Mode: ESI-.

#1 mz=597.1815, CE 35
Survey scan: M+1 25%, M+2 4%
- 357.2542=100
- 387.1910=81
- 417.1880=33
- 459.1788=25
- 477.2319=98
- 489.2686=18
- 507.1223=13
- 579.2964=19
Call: Tentative composition C27H33O15-. This scan alone may not settle the call. Some main peaks are unassigned, so the spectrum may be mixed. Eluted at 2510 s.

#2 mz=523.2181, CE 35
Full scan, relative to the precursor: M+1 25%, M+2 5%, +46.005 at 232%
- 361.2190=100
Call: Ranked ion formulas (unconfirmed): C26H35O11-, score 0.86. The first would be C26H36O11 as [M-H]-. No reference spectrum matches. Eluted at 2484 s.

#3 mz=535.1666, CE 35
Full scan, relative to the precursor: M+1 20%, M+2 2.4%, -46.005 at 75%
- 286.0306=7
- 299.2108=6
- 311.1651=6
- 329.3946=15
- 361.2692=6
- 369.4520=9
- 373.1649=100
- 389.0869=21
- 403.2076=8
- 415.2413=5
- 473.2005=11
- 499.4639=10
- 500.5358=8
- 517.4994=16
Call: Tentative composition C22H31O15-. This ion alone may not settle the call. Confidence 0.78. Eluted at 2485 s.
Peak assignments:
389.0869 C19H17O9- loss of C3H14O6
311.1651 C20H23O3-

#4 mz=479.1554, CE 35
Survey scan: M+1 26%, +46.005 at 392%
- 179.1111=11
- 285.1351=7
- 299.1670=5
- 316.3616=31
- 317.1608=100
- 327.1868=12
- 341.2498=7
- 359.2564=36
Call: Tentative composition C23H27O11-. This scan alone may not settle the call. Eluted at 2499 s.

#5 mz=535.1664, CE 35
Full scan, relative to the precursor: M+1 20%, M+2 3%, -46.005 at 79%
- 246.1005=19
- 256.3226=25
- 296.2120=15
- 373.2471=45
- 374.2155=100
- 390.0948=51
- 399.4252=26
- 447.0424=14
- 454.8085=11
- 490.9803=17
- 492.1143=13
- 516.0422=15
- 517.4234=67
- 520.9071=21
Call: Tentative composition C22H31O15-. This ion alone may not settle the call. Some main peaks are unassigned, so the spectrum may be mixed. Eluted at 2490 s.

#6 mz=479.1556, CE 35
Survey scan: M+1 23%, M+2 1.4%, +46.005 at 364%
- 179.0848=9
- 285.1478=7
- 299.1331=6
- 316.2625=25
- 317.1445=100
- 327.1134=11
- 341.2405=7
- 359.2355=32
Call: Tentative composition C23H27O11-. Eluted at 2496 s.

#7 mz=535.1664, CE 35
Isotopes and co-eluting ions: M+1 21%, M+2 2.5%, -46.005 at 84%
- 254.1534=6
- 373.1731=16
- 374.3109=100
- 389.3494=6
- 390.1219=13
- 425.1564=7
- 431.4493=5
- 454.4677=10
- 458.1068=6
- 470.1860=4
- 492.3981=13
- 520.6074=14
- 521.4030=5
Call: Tentative composition C22H31O15-. This ion alone may not settle the call. Some main peaks are unassigned, so the spectrum may be mixed. Eluted at 2492 s.

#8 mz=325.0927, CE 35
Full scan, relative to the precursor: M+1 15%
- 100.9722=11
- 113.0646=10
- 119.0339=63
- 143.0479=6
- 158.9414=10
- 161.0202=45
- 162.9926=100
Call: Tentative composition C15H17O8-. This scan alone may not settle the call. Some main peaks are unassigned, so the spectrum may be mixed. Eluted at 2503 s.

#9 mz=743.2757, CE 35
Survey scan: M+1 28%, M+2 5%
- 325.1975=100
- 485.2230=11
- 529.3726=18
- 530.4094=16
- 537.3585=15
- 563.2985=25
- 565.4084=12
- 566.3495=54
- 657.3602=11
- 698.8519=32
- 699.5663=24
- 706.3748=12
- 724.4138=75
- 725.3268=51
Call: Tentative composition C34H47O18-. This scan alone may not settle the call. Some main peaks are unassigned, so the spectrum may be mixed. Eluted at 2511 s.

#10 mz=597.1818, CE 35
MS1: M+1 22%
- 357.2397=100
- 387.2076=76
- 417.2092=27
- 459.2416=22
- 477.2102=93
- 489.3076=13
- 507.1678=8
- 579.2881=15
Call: Tentative composition C27H33O15-. This scan alone may not settle the call. Some main peaks are unassigned, so the spectrum may be mixed. Eluted at 2508 s.

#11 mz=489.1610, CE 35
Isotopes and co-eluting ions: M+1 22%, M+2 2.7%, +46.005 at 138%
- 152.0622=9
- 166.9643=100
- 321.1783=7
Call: Tentative composition C21H29O13-. This scan alone may not settle the call. Some main peaks are unassigned, so the spectrum may be mixed. Eluted at 2487 s.

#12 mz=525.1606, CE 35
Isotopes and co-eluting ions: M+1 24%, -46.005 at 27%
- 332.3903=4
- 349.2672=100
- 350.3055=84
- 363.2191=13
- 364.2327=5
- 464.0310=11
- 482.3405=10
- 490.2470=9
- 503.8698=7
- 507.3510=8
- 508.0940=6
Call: Tentative composition C24H29O13-. Some main peaks are unassigned, so the spectrum may be mixed. Eluted at 2496 s.

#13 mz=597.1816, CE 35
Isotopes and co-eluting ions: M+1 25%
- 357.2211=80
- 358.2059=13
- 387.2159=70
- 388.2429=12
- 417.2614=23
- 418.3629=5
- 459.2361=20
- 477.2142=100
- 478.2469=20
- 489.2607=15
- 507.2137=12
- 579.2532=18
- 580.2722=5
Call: Tentative composition C27H33O15-. This scan alone may not settle the call. Eluted at 2512 s.

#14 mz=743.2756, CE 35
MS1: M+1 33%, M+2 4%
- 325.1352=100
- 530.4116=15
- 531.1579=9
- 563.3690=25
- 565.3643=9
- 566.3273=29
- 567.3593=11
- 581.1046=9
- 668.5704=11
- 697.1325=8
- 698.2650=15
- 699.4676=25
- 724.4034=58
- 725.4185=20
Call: Tentative composition C34H47O18-. This scan alone may not settle the call. Some main peaks are unassigned, so the spectrum may be mixed. Eluted at 2513 s.

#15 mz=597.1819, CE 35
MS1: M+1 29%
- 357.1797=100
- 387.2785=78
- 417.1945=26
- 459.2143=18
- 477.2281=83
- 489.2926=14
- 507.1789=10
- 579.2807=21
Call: Tentative composition C27H33O15-. This scan alone may not settle the call. Some main peaks are unassigned, so the spectrum may be mixed. Eluted at 2507 s.

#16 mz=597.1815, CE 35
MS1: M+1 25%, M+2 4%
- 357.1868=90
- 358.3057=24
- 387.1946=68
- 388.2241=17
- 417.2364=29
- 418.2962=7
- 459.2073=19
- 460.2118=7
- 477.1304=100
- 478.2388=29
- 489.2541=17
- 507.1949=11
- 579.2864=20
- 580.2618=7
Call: Tentative composition C27H33O15-. This scan alone may not settle the call. Some main peaks are unassigned, so the spectrum may be mixed. Eluted at 2511 s.

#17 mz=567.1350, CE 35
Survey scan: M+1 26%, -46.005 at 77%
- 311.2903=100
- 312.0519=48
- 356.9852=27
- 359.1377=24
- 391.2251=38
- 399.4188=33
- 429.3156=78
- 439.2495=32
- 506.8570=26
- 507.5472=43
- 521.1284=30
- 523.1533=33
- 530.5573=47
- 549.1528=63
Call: Tentative composition C25H27O15-. Some main peaks are unassigned, so the spectrum may be mixed. Eluted at 2515 s.

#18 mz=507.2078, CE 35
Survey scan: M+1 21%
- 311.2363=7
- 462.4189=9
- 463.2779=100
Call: Tentative composition C22H35O13-. This scan alone may not settle the call. Some main peaks are unassigned, so the spectrum may be mixed. Eluted at 2494 s.

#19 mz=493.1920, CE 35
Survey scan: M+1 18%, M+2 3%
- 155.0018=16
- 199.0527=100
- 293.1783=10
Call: Tentative composition C21H33O13-. This scan alone may not settle the call. Some main peaks are unassigned, so the spectrum may be mixed. Eluted at 2494 s.

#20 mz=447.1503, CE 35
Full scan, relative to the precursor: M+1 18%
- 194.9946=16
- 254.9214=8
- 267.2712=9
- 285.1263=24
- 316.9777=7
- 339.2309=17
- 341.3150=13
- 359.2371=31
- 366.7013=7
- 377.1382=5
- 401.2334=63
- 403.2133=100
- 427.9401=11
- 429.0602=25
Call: Tentative composition C19H27O12-. Some main peaks are unassigned, so the spectrum may be mixed. Eluted at 2501 s.

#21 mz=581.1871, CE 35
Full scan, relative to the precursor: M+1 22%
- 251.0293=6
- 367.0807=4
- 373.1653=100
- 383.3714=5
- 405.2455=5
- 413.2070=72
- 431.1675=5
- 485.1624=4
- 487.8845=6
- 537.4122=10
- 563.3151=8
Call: Tentative composition C27H33O14-. This scan alone may not settle the call. Confidence 0.83. Eluted at 2515 s.
Peak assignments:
373.1653 C21H25O6-

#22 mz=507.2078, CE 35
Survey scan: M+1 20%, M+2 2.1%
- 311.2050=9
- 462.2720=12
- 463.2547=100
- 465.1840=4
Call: Tentative composition C22H35O13-. This scan alone may not settle the call. Some main peaks are unassigned, so the spectrum may be mixed. Eluted at 2492 s.

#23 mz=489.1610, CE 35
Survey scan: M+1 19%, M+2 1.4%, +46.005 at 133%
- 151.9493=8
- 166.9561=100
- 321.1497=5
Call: Tentative composition C21H29O13-. This scan alone may not settle the call. Some main peaks are unassigned, so the spectrum may be mixed. Eluted at 2486 s.

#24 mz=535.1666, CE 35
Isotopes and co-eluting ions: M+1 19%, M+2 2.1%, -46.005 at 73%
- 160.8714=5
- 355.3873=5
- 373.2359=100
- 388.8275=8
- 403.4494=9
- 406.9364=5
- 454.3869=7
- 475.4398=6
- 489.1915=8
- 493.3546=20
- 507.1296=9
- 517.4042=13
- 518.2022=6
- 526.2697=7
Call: Tentative composition C22H31O15-. This ion alone may not settle the call. Some main peaks are unassigned, so the spectrum may be mixed. Eluted at 2487 s.

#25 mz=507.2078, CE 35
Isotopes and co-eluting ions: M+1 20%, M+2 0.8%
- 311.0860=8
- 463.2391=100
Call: Tentative composition C22H35O13-. This scan alone may not settle the call. Some main peaks are unassigned, so the spectrum may be mixed. Eluted at 2490 s.

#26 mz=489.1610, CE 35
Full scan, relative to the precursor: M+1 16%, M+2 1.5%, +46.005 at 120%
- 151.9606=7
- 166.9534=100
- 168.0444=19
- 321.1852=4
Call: Tentative composition C21H29O13-. This scan alone may not settle the call. Some main peaks are unassigned, so the spectrum may be mixed. Eluted at 2493 s.

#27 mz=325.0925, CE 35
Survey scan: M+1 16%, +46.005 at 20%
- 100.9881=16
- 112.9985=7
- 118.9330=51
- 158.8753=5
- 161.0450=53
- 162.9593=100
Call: Tentative composition C15H17O8-. Some main peaks are unassigned, so the spectrum may be mixed. Eluted at 2501 s.

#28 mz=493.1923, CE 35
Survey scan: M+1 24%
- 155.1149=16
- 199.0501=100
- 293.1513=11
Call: Tentative composition C21H33O13-. This scan alone may not settle the call. Some main peaks are unassigned, so the spectrum may be mixed. Eluted at 2496 s.

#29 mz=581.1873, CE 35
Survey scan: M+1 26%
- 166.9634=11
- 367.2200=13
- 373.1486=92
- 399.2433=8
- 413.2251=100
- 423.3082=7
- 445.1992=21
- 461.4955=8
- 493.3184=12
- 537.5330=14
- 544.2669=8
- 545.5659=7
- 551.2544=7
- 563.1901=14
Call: Tentative composition C27H33O14-. Some main peaks are unassigned, so the spectrum may be mixed. Eluted at 2513 s.

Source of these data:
Listed for the study as a whole: Petroselinum crispum, blank sample
MS platform: LTQ-FT (Thermo Fisher Scientific)
This injection: organism: Petroselinum crispum; treatment: cultivation shelf grown; cultivar: Paramount; tissue: root
Study: LC-MS analysis of parsley
